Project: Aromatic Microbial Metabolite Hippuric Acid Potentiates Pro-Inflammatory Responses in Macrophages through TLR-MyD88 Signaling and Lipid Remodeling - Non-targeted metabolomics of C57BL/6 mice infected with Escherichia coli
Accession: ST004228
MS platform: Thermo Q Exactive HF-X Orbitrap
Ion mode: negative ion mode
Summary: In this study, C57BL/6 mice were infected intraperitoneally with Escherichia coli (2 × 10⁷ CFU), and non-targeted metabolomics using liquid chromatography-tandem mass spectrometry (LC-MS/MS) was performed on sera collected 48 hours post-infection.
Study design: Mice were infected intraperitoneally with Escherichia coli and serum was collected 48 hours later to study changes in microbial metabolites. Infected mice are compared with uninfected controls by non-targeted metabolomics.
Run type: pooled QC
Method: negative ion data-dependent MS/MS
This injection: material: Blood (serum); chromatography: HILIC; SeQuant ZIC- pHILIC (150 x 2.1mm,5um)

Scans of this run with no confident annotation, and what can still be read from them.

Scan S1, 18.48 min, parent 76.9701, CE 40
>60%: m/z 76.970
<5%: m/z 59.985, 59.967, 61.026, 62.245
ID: Likely inorganic or metal-containing ion. A better scan would help confirm this.

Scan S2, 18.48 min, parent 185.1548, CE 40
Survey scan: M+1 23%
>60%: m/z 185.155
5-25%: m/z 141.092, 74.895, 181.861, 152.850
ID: C11H21O2-; most likely C11H22O2 as [M-H]-. No structure assigned.

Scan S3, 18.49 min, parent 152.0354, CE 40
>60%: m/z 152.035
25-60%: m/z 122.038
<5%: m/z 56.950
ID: Ion formula C7H6NO3-; adduct and structure open. A better scan would help confirm this.

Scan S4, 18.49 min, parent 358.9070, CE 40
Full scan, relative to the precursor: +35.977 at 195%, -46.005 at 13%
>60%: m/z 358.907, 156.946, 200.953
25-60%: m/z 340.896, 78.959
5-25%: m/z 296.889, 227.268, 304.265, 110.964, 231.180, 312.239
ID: Likely inorganic or metal-containing ion.

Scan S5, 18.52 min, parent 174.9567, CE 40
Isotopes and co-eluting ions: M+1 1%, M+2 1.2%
>60%: m/z 156.946 [CH3O5P2- loss of H2O]
25-60%: m/z 78.959 [O3P- metaphosphate]
5-25%: m/z 174.957 [precursor]
ID: [M-H]- of CH6O6P2, probably Medronic acid, O=P(O)(O)CP(=O)(O)O.
Structure candidates for CH6O6P2 [M-H]-, most likely first: Medronic acid, O=P(O)(O)CP(=O)(O)O: 0.81; other: 0.19

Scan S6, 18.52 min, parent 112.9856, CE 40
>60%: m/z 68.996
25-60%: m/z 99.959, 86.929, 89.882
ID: [M-H]- of C2HF3O2, probably Trifluoroacetic acid, O=C(O)C(F)(F)F. Some main peaks are unassigned, so the spectrum may be mixed.

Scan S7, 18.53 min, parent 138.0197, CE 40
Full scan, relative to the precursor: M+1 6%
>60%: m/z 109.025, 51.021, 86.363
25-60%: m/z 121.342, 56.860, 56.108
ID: Ion formula C6H4NO3-; adduct and structure open. A better scan would help confirm this. Some main peaks are unassigned, so the spectrum may be mixed.

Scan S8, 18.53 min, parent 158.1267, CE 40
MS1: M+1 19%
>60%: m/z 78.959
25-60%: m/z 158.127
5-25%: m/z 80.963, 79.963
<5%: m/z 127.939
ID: Ion formula probably C9H17O2-. The selected precursor is its M+1 isotope peak.

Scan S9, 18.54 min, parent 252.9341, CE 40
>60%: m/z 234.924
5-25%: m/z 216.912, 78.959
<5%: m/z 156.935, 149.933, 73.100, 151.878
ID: Likely inorganic or metal-containing ion.

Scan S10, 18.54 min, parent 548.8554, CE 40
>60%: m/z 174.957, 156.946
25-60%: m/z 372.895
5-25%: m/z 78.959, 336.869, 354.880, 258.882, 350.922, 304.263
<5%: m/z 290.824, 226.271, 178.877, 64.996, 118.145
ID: Likely inorganic or metal-containing ion. The spectrum may be mixed.

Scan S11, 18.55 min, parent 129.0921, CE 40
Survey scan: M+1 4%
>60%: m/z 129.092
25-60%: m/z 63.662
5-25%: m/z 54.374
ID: Ion formula C7H13O2-; adduct and structure open. A better scan would help confirm this.

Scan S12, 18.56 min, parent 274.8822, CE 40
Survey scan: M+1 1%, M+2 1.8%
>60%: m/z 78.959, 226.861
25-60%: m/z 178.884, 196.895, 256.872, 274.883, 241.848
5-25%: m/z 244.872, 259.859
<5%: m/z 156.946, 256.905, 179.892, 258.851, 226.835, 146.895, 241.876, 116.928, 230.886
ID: Likely inorganic or metal-containing ion.

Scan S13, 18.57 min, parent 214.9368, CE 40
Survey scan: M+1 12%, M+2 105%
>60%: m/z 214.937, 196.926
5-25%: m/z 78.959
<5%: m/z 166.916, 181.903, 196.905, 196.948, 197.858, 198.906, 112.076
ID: Likely inorganic or metal-containing ion.

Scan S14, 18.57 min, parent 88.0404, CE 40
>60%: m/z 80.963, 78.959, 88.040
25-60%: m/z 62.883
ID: Ion formula probably C3H6NO2-. A better scan would help confirm this. Some main peaks are unassigned, so the spectrum may be mixed.

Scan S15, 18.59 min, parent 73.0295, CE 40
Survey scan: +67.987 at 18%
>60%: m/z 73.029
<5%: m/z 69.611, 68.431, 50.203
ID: Ion formula probably C3H5O2-. Possibly formed in the source.

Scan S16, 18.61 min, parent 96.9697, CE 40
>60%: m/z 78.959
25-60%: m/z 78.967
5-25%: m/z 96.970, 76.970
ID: Likely inorganic or metal-containing ion. A better scan would help confirm this.

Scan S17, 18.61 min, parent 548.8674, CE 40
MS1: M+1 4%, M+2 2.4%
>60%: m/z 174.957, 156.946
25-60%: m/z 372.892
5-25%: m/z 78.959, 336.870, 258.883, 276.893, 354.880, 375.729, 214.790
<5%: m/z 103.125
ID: Likely inorganic or metal-containing ion.

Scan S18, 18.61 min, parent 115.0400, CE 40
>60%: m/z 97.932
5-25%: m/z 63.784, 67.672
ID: Ion formula C5H7O3-; adduct and structure open. A better scan would help confirm this. The spectrum may be mixed.

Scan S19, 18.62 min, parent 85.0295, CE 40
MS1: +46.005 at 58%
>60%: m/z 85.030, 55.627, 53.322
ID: Ion formula C4H5O2-; adduct and structure open. Possibly formed in the source. Some main peaks are unassigned, so the spectrum may be mixed.

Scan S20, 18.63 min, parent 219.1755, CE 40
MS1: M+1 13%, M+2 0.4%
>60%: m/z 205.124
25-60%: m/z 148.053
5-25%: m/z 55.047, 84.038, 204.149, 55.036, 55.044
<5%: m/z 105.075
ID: Ion formula probably C15H23O-. Some main peaks are unassigned, so the spectrum may be mixed.

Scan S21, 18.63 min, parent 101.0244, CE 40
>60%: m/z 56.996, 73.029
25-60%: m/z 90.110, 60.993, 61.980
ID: Ion formula C4H5O3-; adduct and structure open. The spectrum may be mixed.

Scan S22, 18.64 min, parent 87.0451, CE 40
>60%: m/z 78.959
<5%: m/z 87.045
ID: Ion formula probably C4H7O2-. A better scan would help confirm this. Some main peaks are unassigned, so the spectrum may be mixed. The spectrum may be mixed.

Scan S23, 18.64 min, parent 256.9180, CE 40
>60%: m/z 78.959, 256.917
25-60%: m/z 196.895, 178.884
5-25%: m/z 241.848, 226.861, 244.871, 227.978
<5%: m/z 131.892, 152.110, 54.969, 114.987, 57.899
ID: Likely inorganic or metal-containing ion. The spectrum may be mixed.

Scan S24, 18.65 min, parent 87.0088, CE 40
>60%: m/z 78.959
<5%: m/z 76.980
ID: Ion formula probably C3H3O3-. Some main peaks are unassigned, so the spectrum may be mixed. The spectrum may be mixed.

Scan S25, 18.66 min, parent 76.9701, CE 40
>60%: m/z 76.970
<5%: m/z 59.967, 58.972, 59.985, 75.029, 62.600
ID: Likely inorganic or metal-containing ion.
